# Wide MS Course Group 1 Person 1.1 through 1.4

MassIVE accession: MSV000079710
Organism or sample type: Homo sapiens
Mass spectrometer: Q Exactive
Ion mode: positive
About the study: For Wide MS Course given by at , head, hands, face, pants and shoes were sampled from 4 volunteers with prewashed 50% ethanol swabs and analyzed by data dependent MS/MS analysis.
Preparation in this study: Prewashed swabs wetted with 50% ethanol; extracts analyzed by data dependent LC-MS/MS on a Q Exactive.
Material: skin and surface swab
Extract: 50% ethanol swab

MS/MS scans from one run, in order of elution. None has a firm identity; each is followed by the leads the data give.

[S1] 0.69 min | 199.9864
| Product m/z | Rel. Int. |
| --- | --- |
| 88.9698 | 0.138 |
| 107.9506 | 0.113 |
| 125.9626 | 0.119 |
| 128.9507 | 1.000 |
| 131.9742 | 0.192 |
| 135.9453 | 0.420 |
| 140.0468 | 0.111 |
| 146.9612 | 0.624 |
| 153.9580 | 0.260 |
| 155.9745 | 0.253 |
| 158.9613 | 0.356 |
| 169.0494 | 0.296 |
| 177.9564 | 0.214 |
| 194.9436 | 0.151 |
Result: Reads as inorganic or metal-containing ion.

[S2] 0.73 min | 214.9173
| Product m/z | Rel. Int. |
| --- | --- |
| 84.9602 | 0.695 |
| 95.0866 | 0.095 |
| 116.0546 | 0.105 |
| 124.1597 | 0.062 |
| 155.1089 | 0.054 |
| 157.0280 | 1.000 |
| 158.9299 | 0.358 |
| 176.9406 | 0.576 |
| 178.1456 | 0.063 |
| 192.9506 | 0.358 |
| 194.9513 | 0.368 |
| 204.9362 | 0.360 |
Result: Reads as inorganic or metal-containing ion.

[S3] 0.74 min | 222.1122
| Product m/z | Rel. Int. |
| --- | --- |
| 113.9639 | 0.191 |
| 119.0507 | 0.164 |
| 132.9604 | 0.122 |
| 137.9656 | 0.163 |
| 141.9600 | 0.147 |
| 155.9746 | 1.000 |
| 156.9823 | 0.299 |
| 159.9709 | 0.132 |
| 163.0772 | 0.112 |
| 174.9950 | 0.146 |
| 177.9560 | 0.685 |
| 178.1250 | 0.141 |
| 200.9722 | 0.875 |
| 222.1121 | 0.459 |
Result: The ion is C12H16NO3+. A better scan would help confirm this. Much of the strong signal is not assigned to this ion.

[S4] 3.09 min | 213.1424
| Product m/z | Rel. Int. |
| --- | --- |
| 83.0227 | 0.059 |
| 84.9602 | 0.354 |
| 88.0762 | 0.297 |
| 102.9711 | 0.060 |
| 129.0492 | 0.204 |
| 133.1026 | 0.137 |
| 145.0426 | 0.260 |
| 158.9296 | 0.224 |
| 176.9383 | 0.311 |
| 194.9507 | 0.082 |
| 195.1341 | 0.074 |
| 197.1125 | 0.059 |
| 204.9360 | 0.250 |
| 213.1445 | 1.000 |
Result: Not annotated.

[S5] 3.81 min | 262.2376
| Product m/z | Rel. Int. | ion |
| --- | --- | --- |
| 84.9606 | 0.033 |  |
| 90.9778 | 0.125 |  |
| 122.0826 | 0.048 |  |
| 214.2164 | 0.354 | C13H28NO+ |
| 262.2374 | 1.000 | C14H32NO3+ precursor |
Result: Ion formula probably C14H32NO3+.

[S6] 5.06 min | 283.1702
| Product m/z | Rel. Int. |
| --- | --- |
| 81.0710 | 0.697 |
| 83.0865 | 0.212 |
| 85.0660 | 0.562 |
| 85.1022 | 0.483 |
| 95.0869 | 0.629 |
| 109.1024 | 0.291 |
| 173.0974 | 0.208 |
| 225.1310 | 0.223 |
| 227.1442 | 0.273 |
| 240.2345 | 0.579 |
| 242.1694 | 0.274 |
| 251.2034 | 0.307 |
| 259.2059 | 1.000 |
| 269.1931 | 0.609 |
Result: No annotation.

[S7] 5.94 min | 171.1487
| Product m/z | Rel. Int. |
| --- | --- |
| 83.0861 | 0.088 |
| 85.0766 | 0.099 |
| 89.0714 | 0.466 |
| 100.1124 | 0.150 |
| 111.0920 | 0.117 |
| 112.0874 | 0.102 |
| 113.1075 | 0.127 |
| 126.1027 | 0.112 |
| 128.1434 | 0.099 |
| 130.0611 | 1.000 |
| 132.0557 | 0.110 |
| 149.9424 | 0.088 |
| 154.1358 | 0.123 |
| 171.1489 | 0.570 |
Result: Ion formula probably C9H19N2O+.
